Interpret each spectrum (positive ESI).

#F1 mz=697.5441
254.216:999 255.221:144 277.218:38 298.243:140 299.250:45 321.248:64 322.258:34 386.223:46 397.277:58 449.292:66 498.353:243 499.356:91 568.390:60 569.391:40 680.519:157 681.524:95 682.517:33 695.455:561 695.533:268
Tentative composition C42H74NaO6+. Another ion of the same compound would help confirm this. Much of the strong signal is not assigned to this ion. It comes off at 9.2 min.

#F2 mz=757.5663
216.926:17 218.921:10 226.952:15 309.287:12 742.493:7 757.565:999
Tentative composition C44H78NaO8+. Another ion of the same compound would help confirm this. It comes off at 10.4 min.

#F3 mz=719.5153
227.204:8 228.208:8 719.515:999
[M+Na]+ of C40H72O9; a weak lead is CCCCCCCCCCCC(=O)OCCOCCOCCOCCOCCOCCOCCOc1ccc(CCCCCCCC)cc1 or something close to it. Likely class: Benzene and substituted derivatives. Another ion of the same compound would help confirm this. It comes off at 9.5 min.
Peaks:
- 227.204 = C14H27O2+
- 719.515 = C40H72NaO9+ precursor

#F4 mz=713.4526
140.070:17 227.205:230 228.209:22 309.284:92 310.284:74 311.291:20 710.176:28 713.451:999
Tentative composition C36H66NaO12+. Another ion of the same compound would help confirm this. It comes off at 9.6 min.

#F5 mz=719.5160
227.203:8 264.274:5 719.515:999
[M+Na]+ of C40H72O9; a weak lead is CCCCCCCCCCCC(=O)OCCOCCOCCOCCOCCOCCOCCOc1ccc(CCCCCCCC)cc1 or something close to it. Likely class: Benzene and substituted derivatives. Another ion of the same compound would help confirm this. It comes off at 9.5 min.
Peaks:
- 227.203 = C14H27O2+
- 719.515 = C40H72NaO9+ precursor

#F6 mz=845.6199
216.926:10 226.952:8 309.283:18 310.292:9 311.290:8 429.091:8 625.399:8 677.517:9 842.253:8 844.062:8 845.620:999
Tentative composition C48H86NaO10+. Another ion of the same compound would help confirm this. It comes off at 10.4 min.

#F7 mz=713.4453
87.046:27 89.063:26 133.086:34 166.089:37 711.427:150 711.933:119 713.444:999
Tentative composition C36H66NaO12+. Another ion of the same compound would help confirm this. It comes off at 8.5 min.

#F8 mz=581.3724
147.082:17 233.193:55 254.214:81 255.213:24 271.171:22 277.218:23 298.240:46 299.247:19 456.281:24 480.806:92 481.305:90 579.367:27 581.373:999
Tentative composition C30H54NaO9+. Another ion of the same compound would help confirm this. It comes off at 8.8 min.

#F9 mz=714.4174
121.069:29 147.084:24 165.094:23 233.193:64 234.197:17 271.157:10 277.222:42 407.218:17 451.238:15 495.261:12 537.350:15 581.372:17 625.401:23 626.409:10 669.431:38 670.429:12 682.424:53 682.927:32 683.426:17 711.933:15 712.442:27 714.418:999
Neutral losses: CO2 to 670.429. It comes off at 8.9 min.

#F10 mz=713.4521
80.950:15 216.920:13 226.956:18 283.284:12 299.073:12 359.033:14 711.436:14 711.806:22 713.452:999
Tentative composition C36H66NaO12+. Another ion of the same compound would help confirm this. It comes off at 10.4 min.

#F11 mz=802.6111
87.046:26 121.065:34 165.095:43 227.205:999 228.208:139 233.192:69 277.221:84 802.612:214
Composition C44H84NO11+; not identified further. Much of the strong signal is not assigned to this ion. It comes off at 9.4 min.

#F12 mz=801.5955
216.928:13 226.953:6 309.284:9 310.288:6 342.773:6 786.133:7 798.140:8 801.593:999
Tentative composition C46H82NaO9+. Another ion of the same compound would help confirm this. It comes off at 10.4 min.

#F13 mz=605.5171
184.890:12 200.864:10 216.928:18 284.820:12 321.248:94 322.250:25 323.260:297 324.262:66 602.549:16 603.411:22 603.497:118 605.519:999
C36H70NaO5+; most likely C36H70O5 as [M+Na]+. No structure assigned. Likely class: Fatty Acyls. Another ion of the same compound would help confirm this. It comes off at 10.2 min.

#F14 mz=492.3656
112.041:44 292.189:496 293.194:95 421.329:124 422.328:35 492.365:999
C27H51NNaO5+; most likely C27H51NO5 as [M+Na]+. No structure assigned. Likely class: Carboxylic acids and derivatives. It comes off at 8.5 min.
Peaks:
- 112.041 = C5H6NO2+
- 292.189 = C15H27NNaO3+
- 421.329 = C24H46NaO4+
- 492.365 = C27H51NNaO5+ precursor

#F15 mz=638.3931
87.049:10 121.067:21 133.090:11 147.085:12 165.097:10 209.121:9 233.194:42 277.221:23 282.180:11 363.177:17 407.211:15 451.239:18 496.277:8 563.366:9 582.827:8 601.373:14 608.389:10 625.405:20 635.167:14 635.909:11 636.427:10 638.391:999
Neutral losses: CH2O to 608.389, C2H5NO2 to 563.366. It comes off at 8.9 min.

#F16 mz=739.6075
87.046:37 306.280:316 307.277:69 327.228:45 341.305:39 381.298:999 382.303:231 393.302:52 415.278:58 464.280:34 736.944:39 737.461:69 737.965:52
Tentative composition C42H84NaO8+. It comes off at 8.4 min.
Peaks:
- 381.298 = C21H42NaO4+

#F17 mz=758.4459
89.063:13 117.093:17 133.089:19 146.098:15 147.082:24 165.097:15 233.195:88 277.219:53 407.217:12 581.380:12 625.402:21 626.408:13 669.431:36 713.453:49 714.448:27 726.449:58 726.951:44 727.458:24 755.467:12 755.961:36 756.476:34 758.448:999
Neutral losses: C5H8O4 to 626.408. By mass alone: 146.098 C10H12N+, 117.093 C6H13O2+. It comes off at 8.8 min.

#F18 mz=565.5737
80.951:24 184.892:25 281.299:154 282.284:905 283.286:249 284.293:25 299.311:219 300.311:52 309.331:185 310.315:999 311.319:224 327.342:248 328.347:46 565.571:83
[M+H]+ of C36H72N2O2; a weak lead is N-[2-(hexadecanoylamino)ethyl]octadecanamide, CCCCCCCCCCCCCCCCCC(=O)NCCNC(=O)CCCCCCCCCCCCCCC or something close to it. A better scan would help confirm this. It comes off at 9.5 min.
Candidates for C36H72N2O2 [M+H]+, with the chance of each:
- N-[2-(hexadecanoylamino)ethyl]octadecanamide, CCCCCCCCCCCCCCCCCC(=O)NCCNC(=O)CCCCCCCCCCCCCCC 61%
- not listed 39%
Peaks:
- 281.299 = C18H37N2+
- 282.284 = C18H36NO+
- 309.331 = C20H41N2+
- 310.315 = C20H40NO+
- 327.342 = C20H43N2O+
- 565.571 = C36H73N2O2+ precursor

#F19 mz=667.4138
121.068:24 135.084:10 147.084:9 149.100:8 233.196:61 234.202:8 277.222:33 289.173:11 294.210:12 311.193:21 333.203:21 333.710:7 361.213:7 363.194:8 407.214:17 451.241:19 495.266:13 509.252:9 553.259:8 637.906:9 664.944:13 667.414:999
Unknown. It comes off at 8.8 min.

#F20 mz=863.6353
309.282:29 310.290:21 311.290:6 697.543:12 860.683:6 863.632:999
Tentative composition C46H88NO13+. The selected precursor is its M+1 isotope peak. It comes off at 9.4 min.

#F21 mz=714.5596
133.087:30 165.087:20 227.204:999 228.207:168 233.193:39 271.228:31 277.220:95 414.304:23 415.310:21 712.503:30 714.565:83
Likely CCCCCCCCCCCC(=O)OCCOCCOCCOCCOCCOCCOCCOc1ccc(CCCCCCCC)cc1 or a close isomer (C40H72O9, [M+NH4]+). Likely class: Benzene and substituted derivatives. It comes off at 9.5 min.
Candidates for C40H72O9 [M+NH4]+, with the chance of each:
- CCCCCCCCCCCC(=O)OCCOCCOCCOCCOCCOCCOCCOc1ccc(CCCCCCCC)cc1 72%
- not listed 28%
Peaks:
- 227.204 = C14H27O2+
- 277.220 = C18H29O2+
- 714.565 = C40H76NO9+ precursor

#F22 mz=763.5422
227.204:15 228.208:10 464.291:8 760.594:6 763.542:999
Tentative composition C42H76NaO10+. Another ion of the same compound would help confirm this. It comes off at 9.5 min.
Peaks:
- 227.204 = C14H27O2+
- 763.542 = C42H76NaO10+ precursor

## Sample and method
Sample origin: Homo sapiens
MS platform: maXis
Study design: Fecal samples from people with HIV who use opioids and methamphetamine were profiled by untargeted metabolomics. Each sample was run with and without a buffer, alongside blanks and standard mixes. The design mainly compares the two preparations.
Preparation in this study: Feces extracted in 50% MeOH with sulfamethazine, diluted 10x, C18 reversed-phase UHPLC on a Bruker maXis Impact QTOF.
Treatment: with buffer
Clinical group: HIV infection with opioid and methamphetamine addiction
Material: feces
Extract: 50% methanol
Method: C18 RP-UHPLC, Bruker maXis Impact
Project: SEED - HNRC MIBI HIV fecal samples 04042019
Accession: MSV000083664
